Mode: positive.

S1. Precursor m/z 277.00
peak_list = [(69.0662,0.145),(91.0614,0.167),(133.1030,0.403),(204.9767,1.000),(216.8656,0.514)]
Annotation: Likely inorganic or metal-containing ion. A better scan would help confirm this. (p = 0.78). Elutes at 344 s.

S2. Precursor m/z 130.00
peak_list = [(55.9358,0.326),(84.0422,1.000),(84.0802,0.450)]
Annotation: Likely inorganic or metal-containing ion. A better scan would help confirm this. (p = 0.78). Elutes at 344 s.

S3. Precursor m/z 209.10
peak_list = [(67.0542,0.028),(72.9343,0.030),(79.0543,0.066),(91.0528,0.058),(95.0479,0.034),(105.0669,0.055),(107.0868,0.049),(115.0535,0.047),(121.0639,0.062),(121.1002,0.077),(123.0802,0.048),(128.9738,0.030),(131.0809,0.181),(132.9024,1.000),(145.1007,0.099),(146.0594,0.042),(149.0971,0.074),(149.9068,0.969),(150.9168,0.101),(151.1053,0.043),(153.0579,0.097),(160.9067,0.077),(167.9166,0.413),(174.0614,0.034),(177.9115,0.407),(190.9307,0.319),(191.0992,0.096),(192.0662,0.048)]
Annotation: Likely inorganic or metal-containing ion. (p = 0.80). Elutes at 344 s.

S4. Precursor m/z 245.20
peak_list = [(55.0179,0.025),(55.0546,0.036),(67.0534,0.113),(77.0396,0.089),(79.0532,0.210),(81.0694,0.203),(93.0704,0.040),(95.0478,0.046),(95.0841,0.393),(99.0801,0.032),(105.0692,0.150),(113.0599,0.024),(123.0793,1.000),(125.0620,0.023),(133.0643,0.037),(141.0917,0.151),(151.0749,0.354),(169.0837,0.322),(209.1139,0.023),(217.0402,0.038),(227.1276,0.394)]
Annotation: Likely inorganic or metal-containing ion. A better scan would help confirm this. (p = 0.78). Elutes at 344 s.

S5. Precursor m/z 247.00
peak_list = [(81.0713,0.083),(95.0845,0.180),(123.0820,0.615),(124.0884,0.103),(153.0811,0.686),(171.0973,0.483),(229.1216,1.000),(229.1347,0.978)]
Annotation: Likely inorganic or metal-containing ion. A better scan would help confirm this. (p = 0.78). Elutes at 344 s.

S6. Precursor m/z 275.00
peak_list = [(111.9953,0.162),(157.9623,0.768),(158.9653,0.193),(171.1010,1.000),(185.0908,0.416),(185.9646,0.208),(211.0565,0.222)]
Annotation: Likely inorganic or metal-containing ion. A better scan would help confirm this. (p = 0.78). Elutes at 344 s.

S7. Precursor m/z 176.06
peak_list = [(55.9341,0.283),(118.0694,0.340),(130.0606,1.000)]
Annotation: Likely inorganic or metal-containing ion. A better scan would help confirm this. (p = 0.78). Elutes at 345 s.

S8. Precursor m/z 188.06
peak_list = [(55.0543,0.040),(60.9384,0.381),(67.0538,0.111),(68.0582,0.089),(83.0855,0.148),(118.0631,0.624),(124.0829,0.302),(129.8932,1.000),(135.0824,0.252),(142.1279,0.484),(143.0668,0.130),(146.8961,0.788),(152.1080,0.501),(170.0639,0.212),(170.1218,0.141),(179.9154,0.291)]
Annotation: Likely inorganic or metal-containing ion. A better scan would help confirm this. (p = 0.78). Elutes at 345 s.

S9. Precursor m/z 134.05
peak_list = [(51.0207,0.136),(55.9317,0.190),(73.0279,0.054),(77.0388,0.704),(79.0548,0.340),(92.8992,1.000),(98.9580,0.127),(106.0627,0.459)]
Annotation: Likely inorganic or metal-containing ion. A better scan would help confirm this. (p = 0.78). Elutes at 345 s.

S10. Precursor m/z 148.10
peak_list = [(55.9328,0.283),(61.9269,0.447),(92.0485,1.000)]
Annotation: Likely inorganic or metal-containing ion. A better scan would help confirm this. (p = 0.78). Elutes at 345 s.

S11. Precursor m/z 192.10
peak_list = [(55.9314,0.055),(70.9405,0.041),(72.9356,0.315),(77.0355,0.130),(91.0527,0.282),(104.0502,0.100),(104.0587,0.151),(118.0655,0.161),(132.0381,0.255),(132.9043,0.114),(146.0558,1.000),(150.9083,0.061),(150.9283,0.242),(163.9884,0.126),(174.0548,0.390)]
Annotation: Likely inorganic or metal-containing ion. A better scan would help confirm this. (p = 0.78). Elutes at 345 s.

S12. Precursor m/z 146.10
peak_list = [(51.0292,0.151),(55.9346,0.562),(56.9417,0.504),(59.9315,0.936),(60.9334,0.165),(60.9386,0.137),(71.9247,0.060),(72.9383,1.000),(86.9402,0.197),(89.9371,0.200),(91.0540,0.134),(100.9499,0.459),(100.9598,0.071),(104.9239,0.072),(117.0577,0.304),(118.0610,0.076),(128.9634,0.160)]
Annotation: Likely inorganic or metal-containing ion. (p = 0.80). Elutes at 346 s.

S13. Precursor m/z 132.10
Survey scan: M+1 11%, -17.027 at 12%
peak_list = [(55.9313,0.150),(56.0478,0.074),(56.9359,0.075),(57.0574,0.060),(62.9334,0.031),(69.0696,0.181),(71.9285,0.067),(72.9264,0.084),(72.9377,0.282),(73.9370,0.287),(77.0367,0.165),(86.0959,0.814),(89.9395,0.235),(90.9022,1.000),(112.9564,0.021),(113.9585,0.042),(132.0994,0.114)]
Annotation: Small ions: 69.0696 C5H9+. Formula: undetermined. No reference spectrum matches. Elutes at 346 s.

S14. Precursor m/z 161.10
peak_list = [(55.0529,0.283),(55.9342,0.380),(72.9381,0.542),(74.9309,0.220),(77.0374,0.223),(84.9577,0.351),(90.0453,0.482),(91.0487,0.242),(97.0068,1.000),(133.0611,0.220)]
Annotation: Likely inorganic or metal-containing ion. A better scan would help confirm this. (p = 0.78). Elutes at 346 s.

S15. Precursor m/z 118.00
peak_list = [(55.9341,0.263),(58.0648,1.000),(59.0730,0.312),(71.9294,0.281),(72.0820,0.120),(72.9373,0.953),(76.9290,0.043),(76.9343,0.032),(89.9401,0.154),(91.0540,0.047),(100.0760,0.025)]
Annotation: Likely inorganic or metal-containing ion. (p = 0.80). Elutes at 346 s.

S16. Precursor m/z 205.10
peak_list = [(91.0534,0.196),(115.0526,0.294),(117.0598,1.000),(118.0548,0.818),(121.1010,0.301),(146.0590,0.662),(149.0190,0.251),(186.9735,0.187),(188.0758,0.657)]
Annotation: Likely inorganic or metal-containing ion. A better scan would help confirm this. (p = 0.78) The spectrum may be mixed. Elutes at 346 s.

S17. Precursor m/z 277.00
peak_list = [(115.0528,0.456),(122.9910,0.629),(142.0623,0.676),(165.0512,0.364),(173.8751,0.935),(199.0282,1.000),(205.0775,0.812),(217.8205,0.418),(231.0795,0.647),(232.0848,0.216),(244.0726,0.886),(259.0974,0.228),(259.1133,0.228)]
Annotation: Likely inorganic or metal-containing ion. A better scan would help confirm this. (p = 0.78). Elutes at 346 s.

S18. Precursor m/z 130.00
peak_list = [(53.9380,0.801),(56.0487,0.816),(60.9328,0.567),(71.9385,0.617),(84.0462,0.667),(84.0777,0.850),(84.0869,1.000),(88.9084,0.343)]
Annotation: Likely inorganic or metal-containing ion. A better scan would help confirm this. (p = 0.78). Elutes at 346 s.

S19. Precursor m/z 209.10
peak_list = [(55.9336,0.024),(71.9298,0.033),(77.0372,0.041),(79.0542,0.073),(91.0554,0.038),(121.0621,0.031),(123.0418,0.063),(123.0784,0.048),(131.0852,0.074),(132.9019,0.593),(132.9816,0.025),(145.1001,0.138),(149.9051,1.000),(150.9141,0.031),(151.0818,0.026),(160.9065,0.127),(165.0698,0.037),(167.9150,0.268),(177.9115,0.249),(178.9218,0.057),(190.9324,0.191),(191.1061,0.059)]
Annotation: Likely inorganic or metal-containing ion. (p = 0.80). Elutes at 347 s.

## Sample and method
Sample origin: Mus musculus
Instrument: ABI Sciex 5600 TripleTOF
Material: serum
Genotype: wild type
Treatment: none (chow diet)
Sample: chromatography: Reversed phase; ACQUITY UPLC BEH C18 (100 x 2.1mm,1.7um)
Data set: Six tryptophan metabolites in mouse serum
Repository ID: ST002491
